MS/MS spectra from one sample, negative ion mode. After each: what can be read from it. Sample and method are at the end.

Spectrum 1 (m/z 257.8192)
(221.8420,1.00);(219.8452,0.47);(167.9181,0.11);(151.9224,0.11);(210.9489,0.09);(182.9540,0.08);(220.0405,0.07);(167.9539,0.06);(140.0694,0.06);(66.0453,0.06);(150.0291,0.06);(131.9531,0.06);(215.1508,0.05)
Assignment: Reads as inorganic or metal-containing ion. (p = 0.80). RT 3.5 min. Energy setting: 35.

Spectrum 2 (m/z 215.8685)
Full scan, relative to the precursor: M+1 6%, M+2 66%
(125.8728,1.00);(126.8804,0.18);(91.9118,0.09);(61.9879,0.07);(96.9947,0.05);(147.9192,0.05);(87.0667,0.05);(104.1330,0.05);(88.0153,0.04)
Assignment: Reads as inorganic or metal-containing ion. (p = 0.80). RT 3.5 min. Energy setting: 35.

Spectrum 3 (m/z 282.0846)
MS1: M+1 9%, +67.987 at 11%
(150.0417,1.00) (C5H4N5O-);(133.0152,0.45);(282.0840,0.29) (C10H12N5O5- (precursor));(107.0358,0.12);(61.9879,0.08);(219.8452,0.04)
Assignment: [M-H]- of C10H13N5O5; a weak lead is Guanosine, Nc1nc2c(ncn2C2OC(CO)C(O)C2O)c(=O)[nH]1 or something close to it. (p = 0.55). RT 3.6 min. Energy setting: 35.
Structure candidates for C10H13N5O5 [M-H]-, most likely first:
  0.41 Guanosine, Nc1nc2c(ncn2C2OC(CO)C(O)C2O)c(=O)[nH]1
  0.59 other

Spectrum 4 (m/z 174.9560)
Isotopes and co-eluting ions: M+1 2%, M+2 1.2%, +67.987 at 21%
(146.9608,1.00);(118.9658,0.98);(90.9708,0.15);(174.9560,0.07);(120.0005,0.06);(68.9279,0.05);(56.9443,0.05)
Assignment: Probably not a sample metabolite as such: calcium adduct ion, CaC3H3O6-. (p = 0.89). RT 3.6 min. Energy setting: 35.

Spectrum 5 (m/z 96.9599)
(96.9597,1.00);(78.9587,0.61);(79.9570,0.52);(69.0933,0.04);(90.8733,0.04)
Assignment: Reads as inorganic or metal-containing ion. (p = 0.80). RT 3.6 min. Energy setting: 35.

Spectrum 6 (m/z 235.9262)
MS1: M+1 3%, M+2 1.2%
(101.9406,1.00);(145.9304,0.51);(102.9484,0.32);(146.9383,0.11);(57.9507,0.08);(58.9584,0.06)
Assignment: Reads as inorganic or metal-containing ion. (p = 0.80). RT 3.6 min. Energy setting: 35.

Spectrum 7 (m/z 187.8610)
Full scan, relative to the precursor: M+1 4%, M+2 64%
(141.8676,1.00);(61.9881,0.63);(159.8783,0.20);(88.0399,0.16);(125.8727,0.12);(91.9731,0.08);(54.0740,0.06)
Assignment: Reads as inorganic or metal-containing ion. (p = 0.80). RT 3.6 min. Energy setting: 35.

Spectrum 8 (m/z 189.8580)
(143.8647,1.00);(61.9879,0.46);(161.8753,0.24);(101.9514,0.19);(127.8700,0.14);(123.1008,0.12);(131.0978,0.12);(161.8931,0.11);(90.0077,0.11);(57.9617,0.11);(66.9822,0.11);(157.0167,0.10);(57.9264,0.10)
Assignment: Reads as inorganic or metal-containing ion. (p = 0.80). RT 3.6 min. Energy setting: 35.

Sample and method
Organism or sample type: Vibrio cholerae
MS platform: Thermo Fusion Orbitrap
This injection: method: rp neg; strain: N16961 background; material: bacterial cells; sample source: Bacterial origin; factor: mutanat
Dataset: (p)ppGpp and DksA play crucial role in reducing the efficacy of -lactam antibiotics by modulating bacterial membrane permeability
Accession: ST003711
